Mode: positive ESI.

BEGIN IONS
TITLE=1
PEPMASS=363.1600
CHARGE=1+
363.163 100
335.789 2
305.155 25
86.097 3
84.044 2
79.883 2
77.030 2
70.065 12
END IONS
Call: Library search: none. No confident formula. Low-mass fragments fit 86.097 C5H12N+, 84.044 C4H6NO+, 70.065 C4H8N+. Commonly read as 70.065 (proline immonium), though other structures fit. RT 130 s.

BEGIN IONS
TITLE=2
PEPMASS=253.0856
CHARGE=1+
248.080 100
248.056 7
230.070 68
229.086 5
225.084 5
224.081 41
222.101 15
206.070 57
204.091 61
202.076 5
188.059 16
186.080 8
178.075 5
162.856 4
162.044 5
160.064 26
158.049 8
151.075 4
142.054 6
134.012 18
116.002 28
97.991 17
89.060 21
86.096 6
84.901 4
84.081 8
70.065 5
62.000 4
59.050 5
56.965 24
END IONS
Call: Reads as calcium adduct ion (CaC10H17N2O3+). (p = 0.87). RT 133 s.

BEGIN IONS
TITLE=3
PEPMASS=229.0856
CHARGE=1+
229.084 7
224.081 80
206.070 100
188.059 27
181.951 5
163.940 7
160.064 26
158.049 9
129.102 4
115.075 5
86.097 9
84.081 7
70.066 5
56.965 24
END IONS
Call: Reads as calcium adduct ion (CaC8H17N2O3+). (p = 0.58). RT 134 s.

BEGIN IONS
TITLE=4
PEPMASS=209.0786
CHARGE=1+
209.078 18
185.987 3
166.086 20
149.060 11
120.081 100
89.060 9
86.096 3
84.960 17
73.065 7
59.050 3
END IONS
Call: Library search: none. No confident formula. Low-mass fragments fit 89.060 C4H9O2+, 73.065 C4H9O+. RT 134 s.

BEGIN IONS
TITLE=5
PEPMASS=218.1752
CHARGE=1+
218.175 14 C11H24NO3+ precursor
208.013 4
195.032 16
194.982 14
194.943 6
177.022 28
176.972 21
174.952 3
172.952 27
172.170 100 C10H22NO+
154.159 15 C10H20N+
128.950 8
113.059 4 C6H9O2+
95.085 5 C7H11+
81.070 7 C6H9+
61.011 3
56.965 4
END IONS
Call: Ion formula probably C11H24NO3+. Class: Carboxylic acids and derivatives. (p = 0.79). RT 140 s.
Ranked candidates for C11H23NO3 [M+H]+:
  2-(6-hydroxyhexylamino)-3-methylbutanoic acid, CC(C)C(NCCCCCCO)C(=O)O 0.05
  2-(5-hydroxypentylamino)-4-methylpentanoic acid, CC(C)CC(NCCCCCO)C(=O)O 0.05
  none of these 0.90

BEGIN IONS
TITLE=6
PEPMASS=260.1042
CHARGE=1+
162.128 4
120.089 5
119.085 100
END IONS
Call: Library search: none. Ranked ion formulas (unconfirmed): C11H19NO4P+ 0.65. If C11H19NO4P+: fragments: 162.128 C11H16N+, 119.085 C9H11+. Neutral losses: C2H8NO4P to 119.085. RT 143 s.

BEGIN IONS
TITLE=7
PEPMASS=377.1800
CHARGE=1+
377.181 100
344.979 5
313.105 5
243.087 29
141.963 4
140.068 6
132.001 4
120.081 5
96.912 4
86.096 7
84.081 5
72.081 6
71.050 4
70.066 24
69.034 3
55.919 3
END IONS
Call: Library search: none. No confident formula. Low-mass fragments fit 120.081 C8H10N+, 86.096 C5H12N+, 84.081 C5H10N+, 72.081 C4H10N+, 71.050 C4H7O+, 70.066 C4H8N+, 69.034 C4H5O+. Commonly read as 120.081 (phenylalanine immonium), 86.096 (leucine or isoleucine immonium), 84.081 (lysine or pipecolate immonium), though other structures fit. RT 147 s.

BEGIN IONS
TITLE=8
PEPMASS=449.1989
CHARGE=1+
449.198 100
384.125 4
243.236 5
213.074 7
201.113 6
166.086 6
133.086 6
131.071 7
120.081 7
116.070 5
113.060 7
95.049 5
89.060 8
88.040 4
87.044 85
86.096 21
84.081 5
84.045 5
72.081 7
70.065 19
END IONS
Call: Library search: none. No confident formula. Low-mass fragments fit 133.086 C6H13O3+, 131.071 C6H11O3+, 120.081 C8H10N+, 116.070 C5H10NO2+, 113.060 C6H9O2+, 95.049 C6H7O+, 89.060 C4H9O2+, 87.044 C4H7O2+, 86.096 C5H12N+, 84.081 C5H10N+, 84.045 C4H6NO+, 72.081 C4H10N+, 70.065 C4H8N+. Commonly read as 86.096 (leucine or isoleucine immonium), 70.065 (proline immonium), though other structures fit. RT 149 s.

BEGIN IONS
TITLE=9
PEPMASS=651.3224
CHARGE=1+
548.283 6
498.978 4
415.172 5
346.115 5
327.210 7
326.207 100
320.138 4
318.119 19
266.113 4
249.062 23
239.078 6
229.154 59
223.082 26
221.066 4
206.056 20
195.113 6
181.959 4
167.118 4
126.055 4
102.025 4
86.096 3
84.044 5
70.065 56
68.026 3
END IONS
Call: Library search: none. No confident formula. Low-mass fragments fit 84.044 C4H6NO+, 70.065 C4H8N+. Commonly read as 70.065 (proline immonium), though other structures fit. RT 149 s.

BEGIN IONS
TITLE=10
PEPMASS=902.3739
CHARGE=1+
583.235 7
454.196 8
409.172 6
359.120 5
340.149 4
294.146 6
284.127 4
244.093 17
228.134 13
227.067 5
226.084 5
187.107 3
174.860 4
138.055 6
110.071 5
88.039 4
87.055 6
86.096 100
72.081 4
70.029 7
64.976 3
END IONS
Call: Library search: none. No confident formula. Low-mass fragments fit 138.055 C7H8NO2+, 87.055 C3H7N2O+, 86.096 C5H12N+, 70.029 C3H4NO+. Commonly read as 86.096 (leucine or isoleucine immonium), though other structures fit. RT 151 s.

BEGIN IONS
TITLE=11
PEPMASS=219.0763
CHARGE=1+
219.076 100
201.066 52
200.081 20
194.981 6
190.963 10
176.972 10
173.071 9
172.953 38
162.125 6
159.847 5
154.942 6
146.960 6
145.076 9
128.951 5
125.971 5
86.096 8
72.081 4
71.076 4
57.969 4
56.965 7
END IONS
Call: Ion C11H11N2O3+, likely [M+H]+ of C11H10N2O3; structure open. RT 154 s.

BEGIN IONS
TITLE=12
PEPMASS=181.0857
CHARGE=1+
181.086 100 C10H13O3+ precursor
179.061 1
166.063 1
163.123 1
157.993 5
157.974 2
148.052 20 C9H8O2+•
145.101 1
142.061 1
140.068 1
139.982 2
139.963 2
138.067 4 C8H10O2+•
137.082 1
137.059 4 C8H9O2+
135.116 1
135.092 1
135.043 1 C8H7O2+
134.012 1
131.898 1
129.979 3
124.050 4
123.044 1 C7H7O2+
121.101 3
121.065 1 C8H9O+
116.965 1
116.855 1
116.001 1
111.968 8
110.071 1
107.049 1 C7H7O+
97.991 2
93.969 1
84.960 1
79.054 1 C6H7+
56.965 8
END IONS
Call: Ion C10H13O3+, likely [M+H]+ of C10H12O3; structure open. (p = 0.82). RT 158 s.

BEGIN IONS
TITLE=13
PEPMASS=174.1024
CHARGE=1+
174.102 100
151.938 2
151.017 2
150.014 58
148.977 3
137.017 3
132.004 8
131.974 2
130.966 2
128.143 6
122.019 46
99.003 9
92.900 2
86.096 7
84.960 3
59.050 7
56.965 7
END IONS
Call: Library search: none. No confident formula. RT 164 s.

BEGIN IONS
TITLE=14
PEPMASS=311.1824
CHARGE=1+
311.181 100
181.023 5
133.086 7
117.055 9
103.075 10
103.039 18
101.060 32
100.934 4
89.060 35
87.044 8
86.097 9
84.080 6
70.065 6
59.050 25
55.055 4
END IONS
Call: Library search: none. No confident formula. Low-mass fragments fit 133.086 C6H13O3+, 117.055 C5H9O3+, 103.075 C5H11O2+, 103.039 C4H7O3+, 101.060 C5H9O2+, 89.060 C4H9O2+, 87.044 C4H7O2+, 86.097 C5H12N+, 84.080 C5H10N+, 70.065 C4H8N+, 59.050 C3H7O+, 55.055 C4H7+. Commonly read as 133.086 (polyethylene glycol unit), 89.060 (polyethylene glycol unit), 86.097 (leucine or isoleucine immonium), though other structures fit. RT 168 s.

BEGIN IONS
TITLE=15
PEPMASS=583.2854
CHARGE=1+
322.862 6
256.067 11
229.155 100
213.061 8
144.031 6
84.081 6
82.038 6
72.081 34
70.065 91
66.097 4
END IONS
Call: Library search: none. Ranked ion formulas (unconfirmed): C28H43N2O11+ 0.34. Low-mass fragments fit 84.081 C5H10N+, 72.081 C4H10N+, 70.065 C4H8N+. Commonly read as 70.065 (proline immonium), though other structures fit. RT 168 s.

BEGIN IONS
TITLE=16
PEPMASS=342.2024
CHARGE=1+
332.008 3
325.223 12
300.995 4
267.179 7
241.158 3
209.137 4
197.129 13 C10H17N2O2+
191.126 3
183.149 7 C10H19N2O+
183.113 53 C9H15N2O2+
177.143 3
163.075 7 C10H11O2+
147.102 6 C7H15O3+
137.060 5 C8H9O2+
133.086 28 C6H13O3+
132.102 71 C6H14NO2+
130.105 3
118.086 31 C5H12NO2+
117.091 3
116.071 4 C5H10NO2+
103.075 29 C5H11O2+
101.060 5 C5H9O2+
100.076 4
89.060 62 C4H9O2+
86.096 100 C5H12N+
84.045 15 C4H6NO+
72.081 49 C4H10N+
70.065 22 C4H8N+
59.050 44 C3H7O+
56.050 4 C3H6N+
END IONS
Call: Ion formula probably C16H28N3O5+. (p = 0.51). RT 169 s.

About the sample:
Species: Homo sapiens
MS platform: Q Exactive
Study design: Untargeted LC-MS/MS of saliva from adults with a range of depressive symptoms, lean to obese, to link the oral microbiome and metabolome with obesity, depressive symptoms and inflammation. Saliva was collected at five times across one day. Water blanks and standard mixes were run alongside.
Extract: 80% methanol
Time: 19:00 h
Material: saliva
Project: SEED - Saliva Dataset
Accession: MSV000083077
